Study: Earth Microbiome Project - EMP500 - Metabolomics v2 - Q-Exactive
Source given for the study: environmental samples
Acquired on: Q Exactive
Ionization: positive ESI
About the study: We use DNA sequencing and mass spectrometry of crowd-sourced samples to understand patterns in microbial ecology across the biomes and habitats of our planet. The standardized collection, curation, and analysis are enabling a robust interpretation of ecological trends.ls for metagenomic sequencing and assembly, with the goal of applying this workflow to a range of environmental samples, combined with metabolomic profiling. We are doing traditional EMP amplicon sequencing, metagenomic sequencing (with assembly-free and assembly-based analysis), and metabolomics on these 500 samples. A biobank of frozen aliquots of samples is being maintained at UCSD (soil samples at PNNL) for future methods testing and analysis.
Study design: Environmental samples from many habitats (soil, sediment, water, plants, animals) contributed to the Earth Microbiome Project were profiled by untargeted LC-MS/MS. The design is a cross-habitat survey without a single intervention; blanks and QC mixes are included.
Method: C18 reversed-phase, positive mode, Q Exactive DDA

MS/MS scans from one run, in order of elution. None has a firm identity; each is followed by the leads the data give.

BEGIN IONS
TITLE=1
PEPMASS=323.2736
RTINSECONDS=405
81.0699 165 C6H9+
93.0698 133 C7H9+
95.0854 155 C7H11+
107.0854 152 C8H11+
109.1010 154 C8H13+
135.1165 140 C10H15+ (C14H20 lost)
161.1322 125 C12H17+ (C12H18 lost)
213.1634 194 C16H21+ (C8H14 lost)
277.2157 174
323.2729 999 C24H35+ precursor
END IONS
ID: Ion formula C24H35+; adduct and structure open. This scan alone may not settle the call.

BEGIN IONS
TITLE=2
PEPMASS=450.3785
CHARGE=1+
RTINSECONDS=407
55.0547 102 C4H7+
60.0812 35
67.0546 23
73.0650 999 C4H9O+
81.0700 27
84.0808 22
85.0284 121 C4H5O2+
95.0853 41 C7H11+
145.1221 106 C8H17O2+
END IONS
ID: Likely formula C24H48O6 ([M+NH4]+, ion C24H52NO6+).
Candidates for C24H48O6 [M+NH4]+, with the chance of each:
- 1,6,11,16,21,26-hexaoxacyclotriacontane, C1CCOCCCCOCCCCOCCCCOCCCCOCCCCOC1: 0.48
- none of these: 0.52

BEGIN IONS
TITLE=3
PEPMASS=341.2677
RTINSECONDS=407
81.0699 147 C6H9+
95.0854 163 C7H11+
109.1011 150 C8H13+
121.1010 171
135.1165 177 C10H15+
147.1165 132 C11H15+ (C9H22O4 lost)
159.1166 144 C12H15+ (C8H22O4 lost)
213.1634 226
227.1789 144 C17H23+ (C3H14O4 lost)
323.2729 999
END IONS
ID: Best ion formula, uncertain: C20H37O4+.

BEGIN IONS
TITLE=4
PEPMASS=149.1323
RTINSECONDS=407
65.0389 152 C5H5+ (C6H12 lost)
67.0545 116 C5H7+ (C6H10 lost)
79.0543 155 C6H7+ (C5H10 lost)
81.0700 414 C6H9+ (C5H8 lost)
93.0698 558 C7H9+ (C4H8 lost)
107.0854 477 C8H11+ (C3H6 lost)
121.0283 645
121.0392 97
121.1010 222
149.1323 999 C11H17+ precursor
END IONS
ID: Ion formula C11H17+; adduct and structure open.

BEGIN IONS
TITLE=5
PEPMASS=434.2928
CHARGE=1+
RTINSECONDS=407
89.0055 163 C3H5OS+
120.0113 486 C3H6NO2S+
122.0269 396 C3H8NO2S+
132.0476 144 C5H10NOS+
160.0425 219 C6H10NO2S+
178.0529 147 C6H12NO3S+
179.0370 999 C6H11O4S+
196.0635 633 C6H14NO4S+
326.2685 280 C19H36NO3+ (C3H8O2S lost)
358.2407 400 C19H36NO3S+ (C3H8O2 lost)
END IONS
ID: [M+H]+ of C22H43NO5S; a weak lead is CCCCCCCCCCCCCCCC(=O)NC(CSCC(O)CO)C(=O)O or something close to it. Likely class: Carboxylic acids and derivatives.
Candidates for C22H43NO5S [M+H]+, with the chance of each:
- CCCCCCCCCCCCCCCC(=O)NC(CSCC(O)CO)C(=O)O: 0.51
- CCCCCCCCCCCCCCCC(=O)NC(CSC(CO)CO)C(=O)O: 0.09
- none of these: 0.40

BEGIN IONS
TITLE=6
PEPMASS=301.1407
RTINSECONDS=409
57.0339 455 C3H5O+
69.0702 263 C5H9+
75.0442 605 C3H7O2+
81.0699 197 C6H9+
83.0855 210 C6H11+
93.0696 155 C7H9+
131.0853 285 C10H11+ (C6H11NaO4 lost)
145.1008 199 C11H13+ (C5H9NaO4 lost)
159.1164 167 C12H15+ (C4H7NaO4 lost)
301.1412 999 C16H22NaO4+ precursor
END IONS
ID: Best ion formula, uncertain: C16H22NaO4+.

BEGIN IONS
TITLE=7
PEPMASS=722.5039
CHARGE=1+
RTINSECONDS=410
57.0703 136 C4H9+
71.0858 307 C5H11+
85.1013 214 C6H13+
87.0441 249 C4H7O2+
89.0597 999 C4H9O2+
121.0646 135 C8H9O+
133.0858 570 C6H13O3+
177.1124 131 C8H17O4+
247.2057 200 C17H27O+
291.2318 233 C19H31O2+
END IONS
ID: [M+NH4]+ of C37H68O12; a weak lead is CCCCCCCCCc1ccc(OCCOCCOCCOCCOCCOCCOCCOCCOCCOCCOCCO)cc1 or something close to it. Likely class: Phenol ethers.
Candidates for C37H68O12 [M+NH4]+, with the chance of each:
- CCCCCCCCCc1ccc(OCCOCCOCCOCCOCCOCCOCCOCCOCCOCCOCCO)cc1: 0.37
- CCCCCCC(C)(C)c1ccc(OCCOCCOCCOCCOCCOCCOCCOCCOCCOCCOCCO)cc1: 0.11
- CCC(C)CCC(CC)c1ccc(OCCOCCOCCOCCOCCOCCOCCOCCOCCOCCOCCO)cc1: 0.06
- none of these: 0.46

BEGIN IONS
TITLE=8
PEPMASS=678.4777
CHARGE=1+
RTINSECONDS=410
57.0703 160 C4H9+
71.0858 387 C5H11+
85.1012 225 C6H13+
87.0441 202 C4H7O2+
89.0597 999 C4H9O2+
121.0647 140 C8H9O+
133.0857 595 C6H13O3+
177.1122 146 C8H17O4+
247.2056 194 C17H27O+
291.2313 251 C19H31O2+
END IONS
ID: [M+NH4]+ of C35H64O11; a weak lead is CCCCCCCCCc1ccc(OCCOCCOCCOCCOCCOCCOCCOCCOCCOCCO)cc1 or something close to it.
Candidates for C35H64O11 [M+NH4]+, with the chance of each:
- CCCCCCCCCc1ccc(OCCOCCOCCOCCOCCOCCOCCOCCOCCOCCO)cc1: 0.18
- CCCCCCC(C)(C)c1ccc(OCCOCCOCCOCCOCCOCCOCCOCCOCCOCCO)cc1: 0.14
- CC(C)CC(C)CC(C)c1ccc(OCCOCCOCCOCCOCCOCCOCCOCCOCCOCCO)cc1: 0.06
- none of these: 0.62

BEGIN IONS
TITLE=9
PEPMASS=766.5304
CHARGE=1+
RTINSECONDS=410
57.0703 166 C4H9+
71.0856 336 C5H11+
87.0441 221 C4H7O2+
89.0596 999 C4H9O2+
121.0644 192 C8H9O+
133.0856 475 C6H13O3+
147.0807 134 C10H11O+
177.1120 132 C8H17O4+
247.2059 180 C17H27O+
291.2316 264 C19H31O2+
END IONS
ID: [M+NH4]+ of C39H72O13; a weak lead is CCCCCCCCCc1ccc(OCCOCCOCCOCCOCCOCCOCCOCCOCCOCCOCCOCCO)cc1 or something close to it. Likely class: Phenol ethers.
Candidates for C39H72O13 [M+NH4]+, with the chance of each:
- CCCCCCCCCc1ccc(OCCOCCOCCOCCOCCOCCOCCOCCOCCOCCOCCOCCO)cc1: 0.34
- CCCCCCC(C)(C)c1ccc(OCCOCCOCCOCCOCCOCCOCCOCCOCCOCCOCCOCCO)cc1: 0.10
- CCC(C)CCC(CC)c1ccc(OCCOCCOCCOCCOCCOCCOCCOCCOCCOCCOCCOCCO)cc1: 0.06
- CCCCC(CCCC)c1ccc(OCCOCCOCCOCCOCCOCCOCCOCCOCCOCCOCCOCCO)cc1: 0.03
- none of these: 0.47

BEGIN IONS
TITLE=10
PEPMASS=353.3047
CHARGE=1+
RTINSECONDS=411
55.0547 186 C4H7+
67.0546 191 C5H7+
69.0701 396 C5H9+
81.0700 271 C6H9+
83.0856 393 C6H11+
95.0854 310 C7H11+
97.1011 340 C7H13+
109.1011 194 C8H13+
121.1013 189
353.3048 999 C22H41O3+ precursor
END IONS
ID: Likely the lipid MG 19:1 (C22H42O4, [M+H-H2O]+).

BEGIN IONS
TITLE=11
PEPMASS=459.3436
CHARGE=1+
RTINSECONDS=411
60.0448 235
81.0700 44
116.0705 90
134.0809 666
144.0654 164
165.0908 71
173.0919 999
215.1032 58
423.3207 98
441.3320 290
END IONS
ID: Mass differences fit H2O to 441.3320. Ranked ion formulas (unconfirmed): C24H47N2O6+ (score 0.79, explains 97%). If right, neutral C24H46N2O6, [M+H]+. If C24H47N2O6+: fragments: 441.3320 C24H45N2O5+, 423.3207 C24H43N2O4+, 215.1032 C9H15N2O4+, 173.0919 C7H13N2O3+, 165.0908 C10H13O2+, 144.0654 C6H10NO3+, 134.0809 C5H12NO3+, 116.0705 C5H10NO2+, 81.0700 C6H9+, 60.0448 C2H6NO+.

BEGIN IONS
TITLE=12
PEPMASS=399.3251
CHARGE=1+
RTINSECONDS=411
81.0699 216 C6H9+
95.0854 382 C7H11+
100.0756 473
107.0852 153 C8H11+
109.1011 220 C8H13+
147.1166 197 C11H15+
149.1318 183 C11H17+
161.1326 169 C12H17+
381.3146 222 C27H41O+ (H2O lost)
399.3244 999 C27H43O2+ precursor
END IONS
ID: Ion formula C27H43O2+; adduct and structure open.

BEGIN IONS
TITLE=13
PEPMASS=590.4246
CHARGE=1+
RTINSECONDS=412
57.0703 151 C4H9+
71.0857 351 C5H11+
85.1012 232 C6H13+
87.0440 139 C4H7O2+
89.0596 999
121.0646 214 C8H9O+
133.0857 603
165.0908 148 C10H13O2+
247.2054 235 C17H27O+
291.2315 301 C19H31O2+
END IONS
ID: [M+NH4]+ of C31H56O9; a weak lead is CCCCCCCCCc1ccc(OCCOCCOCCOCCOCCOCCOCCOCCO)cc1 or something close to it. Likely class: Phenol ethers.
Candidates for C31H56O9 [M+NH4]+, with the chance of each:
- CCCCCCCCCc1ccc(OCCOCCOCCOCCOCCOCCOCCOCCO)cc1: 0.30
- CCCCCCC(C)(C)c1ccc(OCCOCCOCCOCCOCCOCCOCCOCCO)cc1: 0.20
- none of these: 0.50

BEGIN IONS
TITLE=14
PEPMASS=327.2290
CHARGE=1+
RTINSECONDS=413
69.0701 67 C5H9+
76.0394 376
81.0699 100 C6H9+
83.0856 62 C6H11+
95.0855 103 C7H11+
97.1012 75 C7H13+
109.1012 63 C8H13+
121.1012 79
281.2376 78
327.2294 999 C20H32NaO2+ precursor
END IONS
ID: Ion formula C20H32NaO2+; adduct and structure open. Another ion of the same compound would help confirm this.

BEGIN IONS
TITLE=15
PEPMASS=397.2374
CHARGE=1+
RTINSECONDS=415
57.0703 406 C4H9+
71.0857 707 C5H11+
85.1012 401 C6H13+
89.0596 638
119.0854 906 C9H11+
121.0646 866 C8H9O+
133.0857 269
165.0908 464 C10H13O2+
271.1538 313
397.2373 999 C25H33O4+ precursor
END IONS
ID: Best ion formula, uncertain: C25H33O4+. This scan alone may not settle the call.

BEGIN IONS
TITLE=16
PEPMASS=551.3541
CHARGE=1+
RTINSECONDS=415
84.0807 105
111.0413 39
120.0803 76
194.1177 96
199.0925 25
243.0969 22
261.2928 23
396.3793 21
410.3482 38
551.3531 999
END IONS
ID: Low-mass fragments fit 120.0803 C8H10N+, 84.0807 C5H10N+. Possible markers: 120.0803 (phenylalanine immonium), 84.0807 (lysine or pipecolate immonium).

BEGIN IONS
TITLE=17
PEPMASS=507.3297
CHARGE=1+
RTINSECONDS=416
69.0702 244 C5H9+
81.0699 168 C6H9+
83.0856 224 C6H11+
95.0855 203 C7H11+
97.1011 146 C7H13+
98.9841 210
121.1011 126
155.0102 652
353.3046 999 C22H41O3+ (C5H7NaO4 lost)
507.3285 995 C27H48NaO7+ precursor
END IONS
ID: Likely formula C27H48O7 ([M+Na]+, ion C27H48NaO7+). This scan alone may not settle the call.
Candidates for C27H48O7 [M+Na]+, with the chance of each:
- CCCCCCC(C)(C)c1ccc(OCCOCCOCCOCCOCCOCCO)cc1: 0.28
- CCCCCCCCCc1ccc(OCCOCCOCCOCCOCCOCCO)cc1: 0.05
- none of these: 0.67

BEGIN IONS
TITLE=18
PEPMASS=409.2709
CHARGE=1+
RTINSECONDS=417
57.0339 101 C3H5O+
57.0703 86 C4H9+
69.0702 119 C5H9+
71.0858 81 C5H11+
83.0856 125 C6H11+
97.1011 130 C7H13+
98.9841 564 H4O4P+
111.1168 59 C8H15+
155.0102 999 C3H8O5P+
183.0415 770 C5H12O5P+
END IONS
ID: Best ion formula, uncertain: C20H42O6P+.

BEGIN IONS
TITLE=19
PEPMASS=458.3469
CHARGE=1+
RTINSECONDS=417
57.0703 221 C4H9+
71.0858 481 C5H11+
85.1012 300 C6H13+
89.0597 999
121.0647 833 C8H9O+
133.0858 676
165.0908 533 C10H13O2+
209.1168 176 C12H17O3+
247.2058 169 C17H27O+
315.1799 791 C16H27O6+ (C9H21N lost)
END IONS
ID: [M+NH4]+ of C25H44O6; a weak lead is CCCCCCCCCc1ccc(OCCOCCOCCOCCOCCO)cc1 or something close to it. Likely class: Benzene and substituted derivatives.
Candidates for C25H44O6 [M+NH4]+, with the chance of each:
- CCCCCCC(C)(C)c1ccc(OCCOCCOCCOCCOCCO)cc1: 0.28
- CCCCCCCCCc1ccc(OCCOCCOCCOCCOCCO)cc1: 0.14
- none of these: 0.58

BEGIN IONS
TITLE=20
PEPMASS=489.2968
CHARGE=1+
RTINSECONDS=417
57.0339 200 C3H5O+
69.0702 219 C5H9+
81.0700 212 C6H9+
83.0856 205 C6H11+
98.9840 451
136.9996 839
152.0738 323
155.0102 999
353.3049 440
489.2964 334 C30H42NaO4+ precursor
END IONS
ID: Best ion formula, uncertain: C30H42NaO4+. Another ion of the same compound would help confirm this.

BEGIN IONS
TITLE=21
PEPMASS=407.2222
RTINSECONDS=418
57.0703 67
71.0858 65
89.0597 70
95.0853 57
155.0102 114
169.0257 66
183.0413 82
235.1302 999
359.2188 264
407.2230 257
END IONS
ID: Mass differences fit CH4S to 359.2188. Low-mass fragments fit 95.0853 C7H11+, 89.0597 C4H9O2+, 71.0858 C5H11+, 57.0703 C4H9+.

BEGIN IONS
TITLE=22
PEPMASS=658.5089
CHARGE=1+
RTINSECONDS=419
57.0703 441 C4H9+
71.0857 386 C5H11+
73.0650 75 C4H9O+
85.1012 288 C6H13+
87.0439 68 C4H7O2+
89.0597 999 C4H9O2+
99.1168 43 C7H15+
117.0909 78 C6H13O2+
133.0858 571 C6H13O3+
177.1120 144 C8H17O4+
END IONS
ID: [M+NH4]+ of C33H68O11; a weak lead is C13-Alcohol-10-ethoxylate, CCCCCCCCCCCCCOCCOCCOCCOCCOCCOCCOCCOCCOCCOCCO or something close to it. Likely class: Organooxygen compounds.
Candidates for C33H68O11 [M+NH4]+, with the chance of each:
- C13-Alcohol-10-ethoxylate, CCCCCCCCCCCCCOCCOCCOCCOCCOCCOCCOCCOCCOCCOCCO: 0.38
- CC(C)CCCCCCCCCCOCCOCCOCCOCCOCCOCCOCCOCCOCCOCCO: 0.04
- none of these: 0.58

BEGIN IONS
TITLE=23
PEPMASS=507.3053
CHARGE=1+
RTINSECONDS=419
69.0701 176 C5H9+
81.0700 155 C6H9+
83.0855 158 C6H11+
95.0854 176 C7H11+
97.1010 124 C7H13+
98.9841 201
135.1167 99 C10H15+
155.0101 511
353.3045 999 C22H41O3+ (CH8NaO5P lost)
489.2956 98 C23H47NaO7P+ (H2O lost)
END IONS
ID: A weak lead: LPG O-17:0, C23H49O8P, [M+Na]+. Another ion of the same compound would help confirm this.

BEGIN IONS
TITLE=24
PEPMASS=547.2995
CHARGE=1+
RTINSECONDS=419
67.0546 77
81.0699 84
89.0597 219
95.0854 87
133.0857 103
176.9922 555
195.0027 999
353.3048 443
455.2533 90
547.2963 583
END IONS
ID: Ranked ion formulas (unconfirmed): C25H49NaO9P+ (score 0.53, explains 97%). If right, neutral C25H49O9P, [M+Na]+. If C25H49NaO9P+: main product ions: 455.2533 C22H41NaO6P+, 353.3048 C22H41O3+, 195.0027 C3H9NaO6P+, 176.9922 C3H7NaO5P+, 133.0857 C6H13O3+, 95.0854 C7H11+, 89.0597 C4H9O2+, 81.0699 C6H9+, 67.0546 C5H7+.

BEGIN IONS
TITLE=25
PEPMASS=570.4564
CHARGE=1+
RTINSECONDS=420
57.0703 445 C4H9+
69.0702 56 C5H9+
71.0858 444 C5H11+
85.1012 313 C6H13+
87.0442 57 C4H7O2+
89.0597 999 C4H9O2+
99.1169 64 C7H15+
133.0858 591 C6H13O3+
177.1120 175 C8H17O4+
371.2276 57 C16H35O9+ (C13H29N lost)
END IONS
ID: [M+NH4]+ of C29H60O9; a weak lead is CCCCCCCCCCCCCOCCOCCOCCOCCOCCOCCOCCOCCO or something close to it. Likely class: Organooxygen compounds.
Candidates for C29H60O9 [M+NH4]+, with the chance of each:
- CCCCCCCCCCCCCOCCOCCOCCOCCOCCOCCOCCOCCO: 0.41
- CC(C)CCCCCCCCCCOCCOCCOCCOCCOCCOCCOCCOCCO: 0.10
- none of these: 0.49

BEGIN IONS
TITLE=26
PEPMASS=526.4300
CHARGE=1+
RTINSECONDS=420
57.0703 455 C4H9+
69.0701 58 C5H9+
71.0858 520 C5H11+
85.1012 346 C6H13+
89.0597 999
133.0858 686
177.1120 200
327.2008 109 C14H31O8+ (C13H29N lost)
354.3077 55
509.4036 95 C27H57O8+ (NH3 lost)
END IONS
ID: [M+NH4]+ of C27H56O8; a weak lead is CCCCCCCCCCCCCOCCOCCOCCOCCOCCOCCOCCO or something close to it. Likely class: Organooxygen compounds.
Candidates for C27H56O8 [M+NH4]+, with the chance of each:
- CCCCCCCCCCCCCOCCOCCOCCOCCOCCOCCOCCO: 0.69
- CC(C)CCCCCCCCCCOCCOCCOCCOCCOCCOCCOCCO: 0.04
- none of these: 0.27

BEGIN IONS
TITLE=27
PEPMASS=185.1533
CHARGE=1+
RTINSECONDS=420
55.0547 449 C4H7+ (C7H14O2 lost)
69.0701 999 C5H9+ (C6H12O2 lost)
81.0699 269 C6H9+ (C5H12O2 lost)
83.0856 876 C6H11+ (C5H10O2 lost)
93.0698 445 C7H9+ (C4H12O2 lost)
97.0647 288 C6H9O+ (C5H12O lost)
107.0854 337 C8H11+ (C3H10O2 lost)
111.0804 267 C7H11O+ (C4H10O lost)
149.1323 781 C11H17+ (2 H2O lost)
167.1428 276 C11H19O+ (H2O lost)
END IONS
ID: [M+H]+ of C11H20O2; probably delta-Undecalactone, CCCCCCC1CCCC(=O)O1 or a near isomer.
Candidates, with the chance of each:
- delta-Undecalactone, CCCCCCC1CCCC(=O)O1 as [M+H]+: 0.25
- 11-hydroxyundecanoic acid, O=C(O)CCCCCCCCCCO as [M+H-H2O]+: 0.06
- CCCCCCC1(C)CCC(=O)O1 as [M+H]+: 0.04
- none of these: 0.65

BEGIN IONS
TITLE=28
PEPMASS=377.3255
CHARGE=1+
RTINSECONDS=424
57.0703 935 C4H9+
71.0857 888 C5H11+
85.1012 555 C6H13+
89.0596 999
107.0703 62 C4H11O3+
133.0857 399
151.0967 61 C6H15O4+
177.1122 89
195.1224 354 C8H19O5+ (C13H26 lost)
377.3228 80 C21H45O5+ precursor
END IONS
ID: [M+H]+ of C21H44O5; a weak lead is 2-[2-[2-(2-tridecoxyethoxy)ethoxy]ethoxy]ethanol, CCCCCCCCCCCCCOCCOCCOCCOCCO or something close to it. Likely class: Organooxygen compounds.
Candidates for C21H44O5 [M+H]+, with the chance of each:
- 2-[2-[2-(2-tridecoxyethoxy)ethoxy]ethoxy]ethanol, CCCCCCCCCCCCCOCCOCCOCCOCCO: 0.58
- none of these: 0.42

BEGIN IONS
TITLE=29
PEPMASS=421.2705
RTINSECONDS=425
57.0703 237 C4H9+
71.0858 234 C5H11+
85.1012 169 C6H13+
89.0597 359
95.0855 45 C7H11+
98.9841 387
133.0858 191
155.0103 851
183.0415 999 C10H8NaO2+
239.1487 56
END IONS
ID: Best ion formula, uncertain: C26H38NaO3+. Another ion of the same compound would help confirm this.

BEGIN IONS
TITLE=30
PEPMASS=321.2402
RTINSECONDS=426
81.0700 467 C6H9+
93.0698 374 C7H9+
95.0855 388 C7H11+
107.0854 339 C8H11+
121.1011 386
133.1010 356 C10H13+ (C8H21NaO3 lost)
145.1010 404 C11H13+ (C7H21NaO3 lost)
159.1168 465 C12H15+ (C6H19NaO3 lost)
173.1324 400 C13H17+ (C5H17NaO3 lost)
275.2003 999
END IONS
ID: Ion formula C18H34NaO3+; adduct and structure open. Another ion of the same compound would help confirm this.
